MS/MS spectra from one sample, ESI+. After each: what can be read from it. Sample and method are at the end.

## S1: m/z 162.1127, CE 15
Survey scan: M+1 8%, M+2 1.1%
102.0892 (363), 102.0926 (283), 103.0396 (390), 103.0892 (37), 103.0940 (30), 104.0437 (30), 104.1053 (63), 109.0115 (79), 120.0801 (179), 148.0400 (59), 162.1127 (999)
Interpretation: Ion formula C7H16NO3+; adduct and structure open. A better scan would help confirm this. Observed at 63 s.

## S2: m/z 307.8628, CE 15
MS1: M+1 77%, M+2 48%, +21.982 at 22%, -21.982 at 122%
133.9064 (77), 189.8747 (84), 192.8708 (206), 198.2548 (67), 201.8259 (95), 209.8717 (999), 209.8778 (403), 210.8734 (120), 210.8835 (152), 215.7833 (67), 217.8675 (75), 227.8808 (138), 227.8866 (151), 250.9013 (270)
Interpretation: Reads as inorganic or metal-containing ion. A better scan would help confirm this. (p = 0.77). Observed at 27 s.

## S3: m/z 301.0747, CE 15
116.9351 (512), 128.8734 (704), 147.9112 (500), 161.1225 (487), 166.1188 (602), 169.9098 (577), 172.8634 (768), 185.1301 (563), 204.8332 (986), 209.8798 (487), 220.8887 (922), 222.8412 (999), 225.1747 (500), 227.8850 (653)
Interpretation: Tentative composition C18H15NaOP+. This ion alone may not settle the call. Much of the strong signal is not assigned to this ion. The spectrum may be mixed. Observed at 13 s.

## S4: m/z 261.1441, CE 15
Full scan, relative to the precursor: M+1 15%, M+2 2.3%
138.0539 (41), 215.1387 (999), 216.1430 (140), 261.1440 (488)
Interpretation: C11H21N2O5+; most likely C11H20N2O5 as [M+H]+. No structure assigned. A better scan would help confirm this. (p = 0.88). Observed at 104 s.
Assigned peaks: 215.1387: C10H19N2O3+ loss of CH2O2 | 261.1440: precursor
Ranked candidates for C11H20N2O5 [M+H]+: CC(=O)NCCCCNC(CCC(=O)O)C(=O)O, p=0.13 | none of these, p=0.87

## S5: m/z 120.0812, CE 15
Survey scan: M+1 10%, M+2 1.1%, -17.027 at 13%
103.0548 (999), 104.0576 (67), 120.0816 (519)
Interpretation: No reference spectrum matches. No formula scored well. Neutral losses: NH3 to 103.0548. Fragments with one fitting formula: 103.0548 C8H7+. Observed at 70 s.

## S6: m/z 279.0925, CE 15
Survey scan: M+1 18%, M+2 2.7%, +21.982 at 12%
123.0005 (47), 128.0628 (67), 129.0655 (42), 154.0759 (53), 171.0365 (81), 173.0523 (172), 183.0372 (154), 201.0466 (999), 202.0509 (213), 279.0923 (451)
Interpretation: [M+H]+ of C18H15OP; best candidate, uncertain: Triphenylphosphine oxide, O=P(c1ccccc1)(c1ccccc1)c1ccccc1. A better scan would help confirm this. (p = 0.69). Observed at 35 s.
Assigned peaks: 123.0005: C6H4OP+ | 201.0466: C12H10OP+ loss of C6H6 | 279.0923: precursor
Ranked candidates for C18H15OP [M+H]+: Triphenylphosphine oxide, O=P(c1ccccc1)(c1ccccc1)c1ccccc1, p=0.69 | none of these, p=0.31

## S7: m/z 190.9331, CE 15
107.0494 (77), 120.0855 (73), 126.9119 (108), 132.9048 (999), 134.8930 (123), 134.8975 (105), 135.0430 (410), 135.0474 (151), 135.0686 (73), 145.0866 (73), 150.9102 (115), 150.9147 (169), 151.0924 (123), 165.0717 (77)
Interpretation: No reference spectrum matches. No formula scored well. Observed at 20 s.

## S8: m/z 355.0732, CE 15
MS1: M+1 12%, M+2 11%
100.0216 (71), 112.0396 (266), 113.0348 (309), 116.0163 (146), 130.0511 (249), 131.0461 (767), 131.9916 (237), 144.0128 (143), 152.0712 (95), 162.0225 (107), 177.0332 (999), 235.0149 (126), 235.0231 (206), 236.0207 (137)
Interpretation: [M+H]+ of C10H18N4O6S2; a weak lead is Cys-Gly disulfide, NC(CSSCC(N)C(=O)NCC(=O)O)C(=O)NCC(=O)O or something close to it. (p = 0.52). Observed at 101 s.
Assigned peaks: 100.0216: C4H6NS+ | 112.0396: C5H6NO2+ | 113.0348: C4H5N2O2+ | 116.0163: C4H6NOS+ | 130.0511: C5H8NO3+ | 131.0461: C4H7N2O3+ | 152.0712: C8H10NO2+ | 162.0225: C5H8NO3S+ | 177.0332: C5H9N2O3S+ | 236.0207: C5H8N4O5S+•
Ranked candidates for C10H18N4O6S2 [M+H]+: Cys-Gly disulfide, NC(CSSCC(N)C(=O)NCC(=O)O)C(=O)NCC(=O)O, p=0.36 | none of these, p=0.64

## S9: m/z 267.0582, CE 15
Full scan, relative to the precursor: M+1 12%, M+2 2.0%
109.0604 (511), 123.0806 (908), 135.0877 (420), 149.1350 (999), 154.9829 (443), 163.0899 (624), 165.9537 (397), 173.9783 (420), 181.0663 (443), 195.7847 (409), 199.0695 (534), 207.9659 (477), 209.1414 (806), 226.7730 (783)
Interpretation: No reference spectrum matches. No formula scored well. Observed at 95 s.

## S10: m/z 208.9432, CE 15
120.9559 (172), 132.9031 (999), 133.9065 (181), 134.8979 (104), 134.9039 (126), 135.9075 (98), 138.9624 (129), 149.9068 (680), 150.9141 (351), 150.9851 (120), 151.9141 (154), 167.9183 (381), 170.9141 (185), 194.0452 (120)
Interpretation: Reads as inorganic or metal-containing ion. (p = 0.80) The spectrum may be mixed. Observed at 26 s.

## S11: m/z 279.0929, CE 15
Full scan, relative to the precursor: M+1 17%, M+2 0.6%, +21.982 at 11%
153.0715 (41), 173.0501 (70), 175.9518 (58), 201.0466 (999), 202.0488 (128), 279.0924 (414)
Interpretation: [M+H]+ of C18H15OP; best candidate, uncertain: Triphenylphosphine oxide, O=P(c1ccccc1)(c1ccccc1)c1ccccc1. A better scan would help confirm this. (p = 0.52). Observed at 19 s.
Assigned peaks: 201.0466: C12H10OP+ loss of C6H6 | 279.0924: precursor
Ranked candidates for C18H15OP [M+H]+: Triphenylphosphine oxide, O=P(c1ccccc1)(c1ccccc1)c1ccccc1, p=0.52 | none of these, p=0.48

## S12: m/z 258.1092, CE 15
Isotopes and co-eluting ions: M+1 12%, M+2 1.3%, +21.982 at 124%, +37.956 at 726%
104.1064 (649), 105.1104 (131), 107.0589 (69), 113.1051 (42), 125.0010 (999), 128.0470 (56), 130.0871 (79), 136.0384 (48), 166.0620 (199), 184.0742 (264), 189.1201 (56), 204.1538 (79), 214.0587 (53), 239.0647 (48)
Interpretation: Tentative composition C8H21NO6P+. A better scan would help confirm this. (p = 0.69). Observed at 58 s.
Assigned peaks: 104.1064: C5H14NO+ | 125.0010: C2H6O4P+ | 128.0470: C2H11NO3P+ | 130.0871: C6H12NO2+ | 184.0742: C5H15NO4P+ loss of C3H6O2

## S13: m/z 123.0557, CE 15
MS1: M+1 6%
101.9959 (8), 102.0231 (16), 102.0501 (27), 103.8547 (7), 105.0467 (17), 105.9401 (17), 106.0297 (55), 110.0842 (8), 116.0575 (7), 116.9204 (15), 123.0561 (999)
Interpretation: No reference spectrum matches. No formula scored well. Neutral losses: NH3 to 106.0297, H2O to 105.0467. Observed at 115 s.

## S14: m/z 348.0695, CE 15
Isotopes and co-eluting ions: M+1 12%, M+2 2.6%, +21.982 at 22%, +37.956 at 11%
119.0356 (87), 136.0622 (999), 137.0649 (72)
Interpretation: Likely adenosine 5'-monophosphate, Nc1ncnc2c1ncn2C1OC(COP(=O)(O)O)C(O)C1O or a close isomer (C10H14N5O7P, [M+H]+). (p = 0.84). Observed at 67 s.
Assigned peaks: 119.0356: C5H3N4+ | 136.0622: C5H6N5+
Ranked candidates for C10H14N5O7P [M+H]+: adenosine 5'-monophosphate, Nc1ncnc2c1ncn2C1OC(COP(=O)(O)O)C(O)C1O, p=0.29 | 3'-AMP, Nc1ncnc2c1ncn2C1OC(CO)C(OP(=O)(O)O)C1O, p=0.05 | 2'-Adenylic acid, Nc1ncnc2c1ncn2C1OC(CO)C(O)C1OP(=O)(O)O, p=0.04 | none of these, p=0.62

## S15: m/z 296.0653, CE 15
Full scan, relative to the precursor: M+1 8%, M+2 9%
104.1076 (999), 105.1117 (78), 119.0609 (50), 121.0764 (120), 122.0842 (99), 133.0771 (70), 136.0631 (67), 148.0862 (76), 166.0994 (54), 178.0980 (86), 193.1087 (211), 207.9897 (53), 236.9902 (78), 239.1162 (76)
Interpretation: Tentative composition C8H20KNO6P+. This ion alone may not settle the call. (p = 0.51). Observed at 61 s.
Assigned peaks: 104.1076: C5H14NO+

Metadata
MS platform: Waters SYNAPT G2-S
